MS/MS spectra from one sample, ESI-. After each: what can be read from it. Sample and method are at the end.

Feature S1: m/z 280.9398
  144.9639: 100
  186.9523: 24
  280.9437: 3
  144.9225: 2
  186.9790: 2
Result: Likely inorganic or metal-containing ion. It comes off at 1007 s. Energy setting: 30.

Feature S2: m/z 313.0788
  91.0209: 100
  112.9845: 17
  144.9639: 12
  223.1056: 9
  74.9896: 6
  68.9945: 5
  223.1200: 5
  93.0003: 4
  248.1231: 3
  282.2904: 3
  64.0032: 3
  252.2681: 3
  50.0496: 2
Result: Formula candidates: C12H17N4O2S2- (score 0.10, explains 64%). It comes off at 1008 s. Energy setting: 30.

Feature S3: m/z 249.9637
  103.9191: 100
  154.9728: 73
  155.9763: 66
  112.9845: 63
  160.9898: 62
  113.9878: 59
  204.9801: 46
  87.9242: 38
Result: Likely inorganic or metal-containing ion. The spectrum may be mixed. It comes off at 1009 s. Energy setting: 30.

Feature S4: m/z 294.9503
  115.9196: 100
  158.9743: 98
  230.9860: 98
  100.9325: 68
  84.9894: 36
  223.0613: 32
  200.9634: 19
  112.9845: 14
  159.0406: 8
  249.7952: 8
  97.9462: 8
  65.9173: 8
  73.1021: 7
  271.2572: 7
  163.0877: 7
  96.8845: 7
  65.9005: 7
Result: Likely inorganic or metal-containing ion. It comes off at 1012 s. Energy setting: 30.

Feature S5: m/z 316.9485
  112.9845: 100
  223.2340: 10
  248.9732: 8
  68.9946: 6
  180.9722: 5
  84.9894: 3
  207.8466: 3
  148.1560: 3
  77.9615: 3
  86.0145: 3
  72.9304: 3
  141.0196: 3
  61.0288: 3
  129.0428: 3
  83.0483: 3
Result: Likely inorganic or metal-containing ion. It comes off at 1012 s. Energy setting: 30.

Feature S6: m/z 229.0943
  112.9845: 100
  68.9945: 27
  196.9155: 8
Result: Ion formula probably C8H13N4O4-. Another ion of the same compound would help confirm this. Much of the strong signal is not assigned to this ion. The spectrum may be mixed. It comes off at 1016 s. Energy setting: 30.

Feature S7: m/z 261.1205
  215.1146: 100 = C8H15N4O3- loss of CH2O2
  187.1195: 97 = C7H15N4O2- loss of C2H2O3
  146.9225: 30
  128.8821: 29
  90.9323: 20
  87.0552: 16
  112.9844: 15
  102.9322: 14
  159.1244: 13 = C6H15N4O-
  224.7849: 11
  224.7734: 8
  144.9910: 7
  115.0502: 6 = C4H7N2O2-
  172.8719: 6
  79.0612: 5
  95.1125: 5
  248.0945: 4
Result: Ion formula probably C9H17N4O5-. It comes off at 1017 s. Energy setting: 30.

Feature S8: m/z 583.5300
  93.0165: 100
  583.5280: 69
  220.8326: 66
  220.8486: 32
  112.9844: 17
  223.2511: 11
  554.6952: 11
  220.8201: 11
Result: Ion formula probably C36H71O5-. Another ion of the same compound would help confirm this. Much of the strong signal is not assigned to this ion. It comes off at 1017 s. Energy setting: 30.

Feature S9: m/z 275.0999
  229.0940: 100 = C8H13N4O4- loss of CH2O2
  115.9196: 64
  113.0347: 59 = C4H5N2O2-
  115.0503: 46 = C4H7N2O2-
  100.9325: 42
  201.0991: 31 = C7H13N4O3- loss of C2H2O3
  223.7712: 23
  158.9746: 20
  112.9845: 10
  87.0551: 9
  77.0452: 7
  111.9446: 7
  77.0160: 6
  189.0589: 6
  161.0595: 6
  162.1268: 6
Result: Ion formula probably C9H15N4O6-. It comes off at 1018 s. Energy setting: 30.

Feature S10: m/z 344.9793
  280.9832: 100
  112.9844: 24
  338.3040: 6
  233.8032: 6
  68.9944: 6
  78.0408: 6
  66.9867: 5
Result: Formula candidates: C9H7N4O7P2- (score 0.11, explains 46%). It comes off at 1018 s. Energy setting: 30.

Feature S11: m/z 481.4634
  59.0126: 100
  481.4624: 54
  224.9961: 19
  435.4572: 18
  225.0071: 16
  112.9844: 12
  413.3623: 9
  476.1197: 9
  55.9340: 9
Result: Ion formula probably C31H61O3-. It comes off at 1018 s. Energy setting: 30.

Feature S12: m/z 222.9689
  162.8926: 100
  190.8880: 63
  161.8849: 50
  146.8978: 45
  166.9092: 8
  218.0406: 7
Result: Likely inorganic or metal-containing ion. It comes off at 1018 s. Energy setting: 30.

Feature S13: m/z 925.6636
  112.9845: 100 = C2H2NaO4-
  68.9945: 6
  255.8309: 4
  422.2428: 4 = C21H38NNaO4P-
  145.8259: 4
  283.7093: 4
  213.8013: 3
  336.7095: 3
  137.1421: 3
  470.1730: 3
  78.9578: 3
  127.9287: 3
  65.0611: 3
Result: Ion formula probably C49H95N2NaO10P-. Another ion of the same compound would help confirm this. It comes off at 1019 s. Energy setting: 30.

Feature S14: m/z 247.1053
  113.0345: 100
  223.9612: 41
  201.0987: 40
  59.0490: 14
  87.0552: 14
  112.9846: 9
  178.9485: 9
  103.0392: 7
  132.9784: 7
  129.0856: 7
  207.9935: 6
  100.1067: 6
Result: Neutral losses: CH2O2 to 201.0987. It comes off at 1019 s. Energy setting: 30.

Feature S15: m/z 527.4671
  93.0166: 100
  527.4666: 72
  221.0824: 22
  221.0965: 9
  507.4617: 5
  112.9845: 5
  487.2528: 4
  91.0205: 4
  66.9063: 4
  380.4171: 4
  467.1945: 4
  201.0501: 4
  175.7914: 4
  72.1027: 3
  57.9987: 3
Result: Ion formula probably C32H63O5-. Another ion of the same compound would help confirm this. Much of the strong signal is not assigned to this ion. It comes off at 1020 s. Energy setting: 30.

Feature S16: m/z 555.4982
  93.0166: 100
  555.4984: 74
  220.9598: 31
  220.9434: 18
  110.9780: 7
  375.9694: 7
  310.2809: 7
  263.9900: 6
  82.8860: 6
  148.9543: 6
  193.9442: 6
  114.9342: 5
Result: Ion formula probably C34H67O5-. Another ion of the same compound would help confirm this. Much of the strong signal is not assigned to this ion. It comes off at 1020 s. Energy setting: 30.

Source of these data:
MS platform: Thermo Q Exactive HF-X Orbitrap
Preparation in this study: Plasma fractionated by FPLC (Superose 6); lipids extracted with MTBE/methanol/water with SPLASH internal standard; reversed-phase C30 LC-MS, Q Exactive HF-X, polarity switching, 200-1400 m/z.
Run type: pooled QC
Method: reversed phase C30, polarity switching
Sample metadata: material: Blood (plasma); sec fraction: QC Pool; chromatography: Reversed phase; Thermo Accucore C30 (150 x 2.1 mm, 2.6 µm)
Project: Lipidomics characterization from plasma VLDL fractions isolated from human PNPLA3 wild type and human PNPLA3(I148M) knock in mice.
